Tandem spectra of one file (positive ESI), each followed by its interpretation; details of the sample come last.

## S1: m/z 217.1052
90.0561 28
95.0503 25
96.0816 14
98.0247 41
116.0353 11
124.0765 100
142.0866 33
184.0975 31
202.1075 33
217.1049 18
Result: Fragments with one fitting formula: 96.0816 C6H10N+. Eluted at 0.6 min.

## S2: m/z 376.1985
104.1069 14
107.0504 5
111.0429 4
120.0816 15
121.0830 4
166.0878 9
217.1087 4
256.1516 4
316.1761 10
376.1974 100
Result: Neutral losses: C2H4O2 to 316.1761. Fragments with one fitting formula: 120.0816 C8H10N+, 104.1069 C5H14NO+. Possible markers: 120.0816 (phenylalanine immonium), 104.1069 (choline). Eluted at 0.5 min.

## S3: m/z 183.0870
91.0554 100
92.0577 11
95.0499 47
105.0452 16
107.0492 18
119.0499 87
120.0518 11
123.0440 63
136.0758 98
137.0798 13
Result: Composition C6H15O6+; not identified further. Some main peaks are unassigned, so the spectrum may be mixed. Eluted at 0.3 min.

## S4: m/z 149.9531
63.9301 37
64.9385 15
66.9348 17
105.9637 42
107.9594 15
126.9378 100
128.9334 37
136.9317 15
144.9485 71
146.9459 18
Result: Likely inorganic or metal-containing ion. Confidence 0.80. Eluted at 0.2 min.

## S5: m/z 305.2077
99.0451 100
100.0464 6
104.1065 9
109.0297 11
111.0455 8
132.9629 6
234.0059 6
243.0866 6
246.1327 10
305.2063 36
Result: Neutral losses: C3H9N to 246.1327. Fragments with one fitting formula: 104.1065 C5H14NO+. Formula candidates: C14H29N2O5+ (51% of fragment height). Eluted at 0.4 min.

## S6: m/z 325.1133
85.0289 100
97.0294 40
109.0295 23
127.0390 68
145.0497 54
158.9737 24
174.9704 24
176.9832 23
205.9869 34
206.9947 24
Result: Neutral losses: C6H12O6 to 145.0497. Fragments: 127.0390 C6H7O3+, 85.0289 C4H5O2+. Composition C12H21O10+; not identified further. Some main peaks are unassigned, so the spectrum may be mixed. Eluted at 0.3 min.

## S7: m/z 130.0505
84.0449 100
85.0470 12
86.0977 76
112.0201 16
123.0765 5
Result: Neutral losses: CH2O2 to 84.0449. Composition C5H8NO3+; not identified further. Some main peaks are unassigned, so the spectrum may be mixed. Eluted at 0.4 min.

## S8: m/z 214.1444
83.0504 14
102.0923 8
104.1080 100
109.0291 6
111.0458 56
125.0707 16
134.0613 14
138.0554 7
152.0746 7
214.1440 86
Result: Main product ions: 134.0613 C8H8NO+, 111.0458 C6H7O2+, 104.1080 C5H14NO+, 83.0504 C5H7O+. Ion C11H20NO3+, likely [M+H]+ of C11H19NO3; structure open. Confidence 0.74. Eluted at 0.4 min.

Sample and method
Source given for the study: food metagenome
MS platform: maXis
Run details: extract: ethanol; method: C18 RP-UHPLC, positive mode, maXis Impact
Dataset: GFOP - Food - Plate8 normalLQ
MassIVE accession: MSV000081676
